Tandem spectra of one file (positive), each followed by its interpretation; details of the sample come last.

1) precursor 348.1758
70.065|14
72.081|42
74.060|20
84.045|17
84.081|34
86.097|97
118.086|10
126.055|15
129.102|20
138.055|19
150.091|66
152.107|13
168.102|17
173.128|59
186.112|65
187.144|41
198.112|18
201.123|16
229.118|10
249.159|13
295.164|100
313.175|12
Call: Likely formula C14H25N3O7 ([M+H]+, ion C14H26N3O7+). Eluted at 29 s.
Peak formulas, by exact mass: 70.065 = C4H8N+ | 72.081 = C4H10N+ | 74.060 = C3H8NO+ | 84.045 = C4H6NO+ | 84.081 = C5H10N+ | 86.097 = C5H12N+ | 118.086 = C5H12NO2+ | 126.055 = C6H8NO2+ | 129.102 = C6H13N2O+ | 138.055 = C7H8NO2+ | 150.091 = C9H12NO+ | 152.107 = C9H14NO+ | 168.102 = C9H14NO2+ | 173.128 = C8H17N2O2+ | 186.112 = C9H16NO3+ | 187.144 = C9H19N2O2+ | 198.112 = C10H16NO3+ | 201.123 = C9H17N2O3+ | 229.118 = C10H17N2O4+

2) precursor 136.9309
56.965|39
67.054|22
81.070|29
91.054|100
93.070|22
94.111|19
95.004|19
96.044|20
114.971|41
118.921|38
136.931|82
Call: Mass differences fit H2O to 118.921, HPO3 to 56.965. No formula scored well. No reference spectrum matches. Eluted at 104 s.

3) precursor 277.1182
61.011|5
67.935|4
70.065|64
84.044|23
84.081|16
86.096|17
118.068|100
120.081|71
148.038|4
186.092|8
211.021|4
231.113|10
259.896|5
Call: The ion is C14H17N2O4+. Eluted at 127 s.
Peak formulas, by exact mass: 70.065 = C4H8N+ | 84.044 = C4H6NO+ | 84.081 = C5H10N+ | 86.096 = C5H12N+ | 120.081 = C8H10N+ | 186.092 = C12H12NO+ (loss of C2H5NO3) | 231.113 = C13H15N2O2+ (loss of CH2O2)

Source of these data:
Sample origin: Mus musculus
Acquired on: Q Exactive
Treatment: MV
Method: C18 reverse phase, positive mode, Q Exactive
Material: stool
Latitude and longitude as deposited: 42.06 N, 87.67 W
Extract: methanol-water (1:1)
Strain: C57BL/6N
Sleep: sleep deprivation
Time: necropsy
Project: ONR Primary - Stool
Keywords: sleep, GNPS, ONR, Stool, Metabolomics
Accession: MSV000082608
